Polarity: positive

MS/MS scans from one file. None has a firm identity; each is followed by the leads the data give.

Spectrum(Title="S1", Precursor=362.1426, RetentionTimeS=311, peaks=[(99.092, 19, "C5H11N2+"), (100.087, 3), (109.045, 9, "C7H6F+"), (127.087, 26, "C6H11N2O+"), (260.064, 4, "C15H12ClFN+"), (262.070, 2), (288.058, 23, "C16H12ClFNO+"), (289.062, 4), (290.055, 7), (305.113, 3), (314.098, 2), (315.106, 6, "C18H17ClFN2+"), (317.085, 37, "C17H15ClFN2O+"), (317.121, 4, "C18H19ClFN2+"), (318.089, 7), (319.082, 11), (333.117, 2), (344.132, 100, "C19H20ClFN3+"), (345.116, 5, "C19H19ClFN2O+"), (345.136, 20), (346.129, 30), (347.113, 2)])
Interpretation: Ion formula probably C19H22ClFN3O+.

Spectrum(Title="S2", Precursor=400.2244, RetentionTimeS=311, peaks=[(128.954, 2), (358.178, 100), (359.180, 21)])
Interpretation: Losses from the precursor: C3H6 to 358.178. Tentative formulas, best first: C20H35NO5P+ (score 0.12, explains 51%). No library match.

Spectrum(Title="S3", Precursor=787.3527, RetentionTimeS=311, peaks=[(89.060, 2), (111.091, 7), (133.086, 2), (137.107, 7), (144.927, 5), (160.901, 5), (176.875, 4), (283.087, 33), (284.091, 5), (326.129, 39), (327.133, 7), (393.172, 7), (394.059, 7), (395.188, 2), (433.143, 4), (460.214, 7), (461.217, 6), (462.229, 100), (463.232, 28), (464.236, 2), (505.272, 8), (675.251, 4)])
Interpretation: Low-mass fragments fit 137.107 C8H13N2+, 111.091 C6H11N2+. Formula: undetermined. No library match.

Spectrum(Title="S4", Precursor=470.2545, RetentionTimeS=311, peaks=[(383.186, 100, "C24H23N4O+"), (384.189, 41), (385.194, 6)])
Interpretation: C28H32N5O2+; most likely C28H31N5O2 as [M+H]+. No structure assigned.

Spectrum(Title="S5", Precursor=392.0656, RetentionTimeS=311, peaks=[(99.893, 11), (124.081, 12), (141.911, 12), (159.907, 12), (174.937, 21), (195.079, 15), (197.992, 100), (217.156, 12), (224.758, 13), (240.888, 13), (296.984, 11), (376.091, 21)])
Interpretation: Formula: undetermined. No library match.

Spectrum(Title="S6", Precursor=341.0799, RetentionTimeS=311, peaks=[(112.050, 15, "C4H6N3O+"), (128.953, 9), (138.994, 100, "C7H4ClO+"), (139.998, 8), (141.001, 24), (144.927, 2), (160.901, 2), (161.082, 9, "C8H9N4+"), (185.082, 14, "C10H9N4+"), (186.076, 9), (187.065, 4), (201.077, 74, "C10H9N4O+"), (202.088, 52), (203.088, 4), (216.064, 3), (229.072, 7, "C11H9N4O2+"), (230.046, 3), (298.067, 3), (299.069, 2), (313.077, 2), (314.076, 2), (323.069, 81, "C17H12ClN4O+"), (324.062, 21), (325.066, 21), (326.045, 2)])
Interpretation: C17H14ClN4O2+; most likely C17H13ClN4O2 as [M+H]+. No structure assigned.

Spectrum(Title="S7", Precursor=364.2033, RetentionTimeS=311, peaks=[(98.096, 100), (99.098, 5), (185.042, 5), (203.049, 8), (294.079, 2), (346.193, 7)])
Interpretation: Low-mass fragments fit 98.096 C6H12N+. Tentative formulas, best first: C21H31ClNO2+ (score 0.46, explains 64%). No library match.

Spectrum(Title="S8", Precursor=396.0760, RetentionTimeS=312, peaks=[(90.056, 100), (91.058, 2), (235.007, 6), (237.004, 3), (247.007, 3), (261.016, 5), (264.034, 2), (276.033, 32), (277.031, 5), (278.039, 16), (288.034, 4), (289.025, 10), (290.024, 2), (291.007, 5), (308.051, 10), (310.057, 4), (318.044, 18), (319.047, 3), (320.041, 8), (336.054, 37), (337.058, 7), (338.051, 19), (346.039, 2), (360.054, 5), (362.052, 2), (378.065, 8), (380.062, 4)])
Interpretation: Ion formula probably C19H20Cl2NO4+.

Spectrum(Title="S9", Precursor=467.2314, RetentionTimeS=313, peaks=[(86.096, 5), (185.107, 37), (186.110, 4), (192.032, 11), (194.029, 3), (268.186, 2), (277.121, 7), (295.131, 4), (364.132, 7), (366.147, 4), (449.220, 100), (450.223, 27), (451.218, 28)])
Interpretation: Losses from the precursor: H2O to 449.220. Low-mass fragments fit 86.096 C5H12N+. Tentative formulas, best first: C22H35N4O5S+ (score 0.22, explains 71%). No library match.

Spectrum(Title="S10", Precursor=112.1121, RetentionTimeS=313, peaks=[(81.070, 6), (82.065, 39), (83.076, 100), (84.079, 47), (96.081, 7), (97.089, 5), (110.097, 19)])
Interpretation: C7H14N+; most likely C7H13N as [M+H]+. No structure assigned. Some main peaks are unassigned, so the spectrum may be mixed.

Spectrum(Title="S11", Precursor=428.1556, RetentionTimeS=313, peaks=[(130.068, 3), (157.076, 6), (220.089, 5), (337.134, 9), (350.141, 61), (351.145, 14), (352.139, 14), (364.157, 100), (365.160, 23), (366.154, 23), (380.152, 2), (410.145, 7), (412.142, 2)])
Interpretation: Low-mass fragments fit 157.076 C10H9N2+. Tentative formulas, best first: C20H30NO5S2+ (score 0.13, explains 84%). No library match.

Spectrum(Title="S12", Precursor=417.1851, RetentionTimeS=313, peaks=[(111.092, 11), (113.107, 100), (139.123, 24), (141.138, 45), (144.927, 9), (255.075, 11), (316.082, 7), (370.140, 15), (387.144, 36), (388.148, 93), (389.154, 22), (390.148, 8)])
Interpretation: Low-mass fragments fit 141.138 C8H17N2+, 139.123 C8H15N2+, 113.107 C6H13N2+, 111.092 C6H11N2+. Formula: undetermined. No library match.

Spectrum(Title="S13", Precursor=471.2853, RetentionTimeS=313, peaks=[(158.964, 2), (165.091, 100, "C10H13O2+"), (166.094, 10)])
Interpretation: Ion formula probably C27H39N2O5+.

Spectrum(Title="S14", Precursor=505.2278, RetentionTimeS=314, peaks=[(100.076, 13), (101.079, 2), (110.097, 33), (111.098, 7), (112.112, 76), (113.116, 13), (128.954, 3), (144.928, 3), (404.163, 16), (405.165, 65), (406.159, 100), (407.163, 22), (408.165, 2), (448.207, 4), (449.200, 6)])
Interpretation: Low-mass fragments fit 112.112 C7H14N+, 110.097 C7H12N+, 100.076 C5H10NO+. Formula: undetermined. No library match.

Spectrum(Title="S15", Precursor=446.1587, RetentionTimeS=314, peaks=[(83.049, 3), (165.099, 3), (166.086, 3), (174.937, 4), (281.079, 6, "C12H14ClN4O2+"), (318.111, 21, "C15H17ClN5O+"), (319.114, 3), (320.108, 5), (333.098, 3), (344.090, 100, "C16H15ClN5O2+"), (345.093, 18), (346.087, 24), (350.101, 9, "C15H17ClN5O3+"), (352.098, 2), (388.116, 35, "C18H19ClN5O3+"), (389.119, 7), (390.114, 8), (392.171, 6, "C21H22N5O3+"), (418.163, 5, "C20H25ClN5O3+"), (428.148, 91, "C21H23ClN5O3+"), (429.154, 80), (430.148, 25), (431.153, 16)])
Interpretation: Ion formula probably C21H25ClN5O4+.
